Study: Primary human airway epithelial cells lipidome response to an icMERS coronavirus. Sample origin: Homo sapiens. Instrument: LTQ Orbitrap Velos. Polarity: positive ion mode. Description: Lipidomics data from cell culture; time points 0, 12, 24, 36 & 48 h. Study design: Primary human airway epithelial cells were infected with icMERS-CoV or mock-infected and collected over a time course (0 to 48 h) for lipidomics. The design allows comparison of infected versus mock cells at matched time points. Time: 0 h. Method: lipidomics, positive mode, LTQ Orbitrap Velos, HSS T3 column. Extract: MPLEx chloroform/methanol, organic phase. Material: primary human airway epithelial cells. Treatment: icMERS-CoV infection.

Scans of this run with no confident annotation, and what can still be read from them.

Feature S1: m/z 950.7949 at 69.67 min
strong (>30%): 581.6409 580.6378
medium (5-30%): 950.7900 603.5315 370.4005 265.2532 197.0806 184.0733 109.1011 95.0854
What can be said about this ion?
Small ions: 109.1011 C8H13+, 95.0854 C7H11+.

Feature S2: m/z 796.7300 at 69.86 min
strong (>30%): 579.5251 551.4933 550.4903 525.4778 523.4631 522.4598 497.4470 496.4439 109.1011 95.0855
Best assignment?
Small ions: 109.1011 C8H13+, 95.0855 C7H11+.

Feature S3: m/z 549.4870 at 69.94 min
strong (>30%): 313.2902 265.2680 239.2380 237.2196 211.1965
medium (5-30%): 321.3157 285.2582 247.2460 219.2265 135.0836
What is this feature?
Tentative composition C35H65O4+.

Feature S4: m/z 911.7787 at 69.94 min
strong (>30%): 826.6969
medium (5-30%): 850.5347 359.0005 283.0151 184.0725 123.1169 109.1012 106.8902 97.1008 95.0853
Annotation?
Small ions: 123.1169 C9H15+, 109.1012 C8H13+, 97.1008 C7H13+, 95.0853 C7H11+.

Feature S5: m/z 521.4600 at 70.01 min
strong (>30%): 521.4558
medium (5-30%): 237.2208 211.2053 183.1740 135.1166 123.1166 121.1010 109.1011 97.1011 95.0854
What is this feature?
Small ions: 135.1166 C10H15+, 123.1166 C9H15+, 121.1010 C9H13+, 109.1011 C8H13+, 97.1011 C7H13+, 95.0854 C7H11+.

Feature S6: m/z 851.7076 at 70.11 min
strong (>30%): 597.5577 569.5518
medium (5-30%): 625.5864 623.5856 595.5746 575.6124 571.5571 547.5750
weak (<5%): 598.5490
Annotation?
Ion C53H96NaO6+, likely [M+Na]+ of C53H96O6; structure open. Class: Glycerolipids. A better scan would help confirm this.
Annotated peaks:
625.5864 C41H78NaO2+
575.6124 C40H79O+
569.5518 C36H73O4+

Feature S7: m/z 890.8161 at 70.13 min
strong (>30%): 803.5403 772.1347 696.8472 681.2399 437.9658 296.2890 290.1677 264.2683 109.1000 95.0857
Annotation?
Composition C56H108NO6+; not identified further.

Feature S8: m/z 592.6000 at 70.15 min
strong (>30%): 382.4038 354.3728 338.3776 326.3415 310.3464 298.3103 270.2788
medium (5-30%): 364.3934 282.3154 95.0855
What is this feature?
Tentative composition C39H78NO2+.
Annotated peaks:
382.4038 C25H52NO+
364.3934 C25H50N+
354.3728 C23H48NO+
338.3776 C23H48N+
326.3415 C21H44NO+
310.3464 C21H44N+
298.3103 C19H40NO+
282.3154 C19H40N+
270.2788 C17H36NO+
95.0855 C7H11+

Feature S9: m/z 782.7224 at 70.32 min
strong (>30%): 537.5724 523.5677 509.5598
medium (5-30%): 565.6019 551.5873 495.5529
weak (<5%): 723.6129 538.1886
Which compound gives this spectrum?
Tentative composition C48H96NO6+.

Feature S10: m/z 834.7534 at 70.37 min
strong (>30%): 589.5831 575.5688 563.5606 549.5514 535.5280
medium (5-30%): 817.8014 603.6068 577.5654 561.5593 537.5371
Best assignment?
Tentative composition C52H100NO6+.

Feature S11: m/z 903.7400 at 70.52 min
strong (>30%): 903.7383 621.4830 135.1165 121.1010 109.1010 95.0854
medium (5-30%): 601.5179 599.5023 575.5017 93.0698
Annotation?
Ion C57H100NaO6+, likely [M+Na]+ of C57H100O6; structure open. Class: Glycerolipids.
Annotated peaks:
903.7383 C57H100NaO6+ (precursor)
621.4830 C39H66NaO4+
135.1165 C10H15+
121.1010 C9H13+
109.1010 C8H13+
95.0854 C7H11+
93.0698 C7H9+

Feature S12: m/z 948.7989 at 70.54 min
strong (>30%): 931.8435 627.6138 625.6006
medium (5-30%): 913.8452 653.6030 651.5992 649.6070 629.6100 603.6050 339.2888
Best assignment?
Tentative composition C61H106NO6+. Class: Glycerolipids.
Annotated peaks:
653.6030 C48H77+
603.6050 C41H79O2+
339.2888 C21H39O3+

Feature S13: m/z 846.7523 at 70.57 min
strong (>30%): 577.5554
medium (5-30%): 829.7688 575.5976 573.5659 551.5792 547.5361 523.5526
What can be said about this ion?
Tentative composition C53H100NO6+.
Annotated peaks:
577.5554 C38H73O3+

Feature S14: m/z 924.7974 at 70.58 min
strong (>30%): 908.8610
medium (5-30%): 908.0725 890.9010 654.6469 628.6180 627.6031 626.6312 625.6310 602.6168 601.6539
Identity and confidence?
Tentative composition C59H106NO6+. A better scan would help confirm this. Some main peaks are unassigned, so the spectrum may be mixed.

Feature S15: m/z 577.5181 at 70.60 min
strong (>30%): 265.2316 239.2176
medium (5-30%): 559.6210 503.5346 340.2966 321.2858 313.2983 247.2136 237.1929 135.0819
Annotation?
Composition C37H69O4+; not identified further. A better scan would help confirm this.

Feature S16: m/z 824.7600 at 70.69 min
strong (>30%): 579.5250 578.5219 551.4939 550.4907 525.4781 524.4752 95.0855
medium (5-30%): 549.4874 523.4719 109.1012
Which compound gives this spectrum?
Tentative composition C51H100NO6+. What was isolated is the M+2 isotope of that ion.

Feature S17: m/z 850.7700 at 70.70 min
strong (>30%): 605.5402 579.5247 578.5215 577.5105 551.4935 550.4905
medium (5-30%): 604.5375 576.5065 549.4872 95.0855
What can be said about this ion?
Small ions: 95.0855 C7H11+.

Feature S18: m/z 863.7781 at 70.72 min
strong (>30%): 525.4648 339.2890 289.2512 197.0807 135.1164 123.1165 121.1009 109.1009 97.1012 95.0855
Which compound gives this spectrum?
Tentative composition C53H103N2O6+. Another ion of the same compound would help confirm this.
Annotated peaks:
339.2890 C21H39O3+
289.2512 C20H33O+
197.0807 C10H13O4+
135.1164 C10H15+
123.1165 C9H15+
121.1009 C9H13+
109.1009 C8H13+
97.1012 C7H13+
95.0855 C7H11+

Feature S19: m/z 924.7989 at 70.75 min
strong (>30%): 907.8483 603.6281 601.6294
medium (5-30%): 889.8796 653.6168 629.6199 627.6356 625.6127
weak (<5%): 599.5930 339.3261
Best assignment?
Tentative composition C59H106NO6+.

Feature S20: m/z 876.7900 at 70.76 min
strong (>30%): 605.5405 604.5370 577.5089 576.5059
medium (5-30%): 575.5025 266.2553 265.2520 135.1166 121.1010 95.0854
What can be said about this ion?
Small ions: 135.1166 C10H15+, 121.1010 C9H13+, 95.0854 C7H11+.

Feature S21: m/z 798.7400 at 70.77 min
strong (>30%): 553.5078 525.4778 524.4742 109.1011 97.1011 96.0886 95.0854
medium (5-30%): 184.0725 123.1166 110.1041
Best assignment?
Small ions: 123.1166 C9H15+, 109.1011 C8H13+, 97.1011 C7H13+, 95.0854 C7H11+.

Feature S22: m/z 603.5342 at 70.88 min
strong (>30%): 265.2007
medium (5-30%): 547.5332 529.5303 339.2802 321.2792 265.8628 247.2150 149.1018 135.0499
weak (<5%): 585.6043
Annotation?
Composition C39H71O4+; not identified further. A better scan would help confirm this.

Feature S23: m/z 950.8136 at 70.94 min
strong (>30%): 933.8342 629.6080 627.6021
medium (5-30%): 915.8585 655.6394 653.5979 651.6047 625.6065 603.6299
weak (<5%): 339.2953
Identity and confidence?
Tentative composition C61H108NO6+.

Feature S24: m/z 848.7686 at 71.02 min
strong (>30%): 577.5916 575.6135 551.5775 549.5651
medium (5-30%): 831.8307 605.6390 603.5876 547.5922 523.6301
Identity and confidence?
Tentative composition C53H102NO6+.
Annotated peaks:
577.5916 C39H77O2+
575.6135 C40H79O+
551.5775 C37H75O2+

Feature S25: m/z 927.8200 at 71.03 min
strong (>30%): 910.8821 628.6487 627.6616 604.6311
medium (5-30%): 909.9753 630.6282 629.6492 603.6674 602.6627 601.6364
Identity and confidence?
Tentative composition C59H108NO6+. What was isolated is the M+1 isotope of that ion.

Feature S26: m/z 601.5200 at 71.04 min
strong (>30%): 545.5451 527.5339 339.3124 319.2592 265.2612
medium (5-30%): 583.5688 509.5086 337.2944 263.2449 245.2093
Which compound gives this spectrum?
Tentative composition C39H69O4+. A better scan would help confirm this. Some main peaks are unassigned, so the spectrum may be mixed.

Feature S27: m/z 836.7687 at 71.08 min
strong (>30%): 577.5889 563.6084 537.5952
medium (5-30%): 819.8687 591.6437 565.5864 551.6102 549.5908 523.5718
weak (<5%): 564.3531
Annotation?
Composition C52H102NO6+; not identified further. Class: Glycerolipids. A better scan would help confirm this.
Annotated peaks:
591.6437 C41H83O+
577.5889 C39H77O2+
551.6102 C38H79O+
537.5952 C37H77O+

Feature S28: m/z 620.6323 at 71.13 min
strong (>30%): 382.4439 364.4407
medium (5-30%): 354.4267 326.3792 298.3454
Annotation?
Composition C41H82NO2+; not identified further. A better scan would help confirm this.

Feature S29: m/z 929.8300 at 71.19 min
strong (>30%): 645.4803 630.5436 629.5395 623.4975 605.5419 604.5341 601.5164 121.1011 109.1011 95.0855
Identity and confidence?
Small ions: 121.1011 C9H13+, 109.1011 C8H13+, 95.0855 C7H11+.

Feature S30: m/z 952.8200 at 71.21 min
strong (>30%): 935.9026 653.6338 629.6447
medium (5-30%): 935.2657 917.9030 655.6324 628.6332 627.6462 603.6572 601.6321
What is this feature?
Tentative composition C61H108NO6+. What was isolated is the M+2 isotope of that ion.

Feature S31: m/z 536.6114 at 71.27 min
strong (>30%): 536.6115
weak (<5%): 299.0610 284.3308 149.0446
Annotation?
Tentative composition C37H78N+.

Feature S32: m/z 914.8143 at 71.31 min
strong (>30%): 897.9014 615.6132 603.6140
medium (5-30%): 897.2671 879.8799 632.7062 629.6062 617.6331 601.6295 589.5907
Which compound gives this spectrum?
Tentative composition C58H108NO6+.

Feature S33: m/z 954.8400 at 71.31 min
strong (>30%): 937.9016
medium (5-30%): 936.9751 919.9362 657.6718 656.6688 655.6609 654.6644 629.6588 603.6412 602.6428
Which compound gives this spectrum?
Tentative composition C61H110NO6+. What was isolated is the M+2 isotope of that ion.

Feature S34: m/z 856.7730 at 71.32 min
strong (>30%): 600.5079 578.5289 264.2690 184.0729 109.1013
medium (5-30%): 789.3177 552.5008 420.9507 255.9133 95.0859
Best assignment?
Small ions: 109.1013 C8H13+, 95.0859 C7H11+.
